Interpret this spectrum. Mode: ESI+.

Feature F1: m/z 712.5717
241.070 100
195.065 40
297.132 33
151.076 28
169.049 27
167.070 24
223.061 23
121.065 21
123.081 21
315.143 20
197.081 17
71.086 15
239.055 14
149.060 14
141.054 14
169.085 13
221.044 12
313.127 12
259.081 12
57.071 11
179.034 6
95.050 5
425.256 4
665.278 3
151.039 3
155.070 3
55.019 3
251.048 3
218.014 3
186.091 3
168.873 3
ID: Small ions: 71.086 C5H11+, 57.071 C4H9+. No confident formula. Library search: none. Retention 10.7 min.

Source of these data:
MS platform: Q Exactive Plus
Setting: city: Binger
Material: backyard soil
Extract: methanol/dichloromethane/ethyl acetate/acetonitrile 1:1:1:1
State: OK
Method: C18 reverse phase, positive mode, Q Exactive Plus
Project: Universtiy of Oklahoma USA soils 2019
Accession: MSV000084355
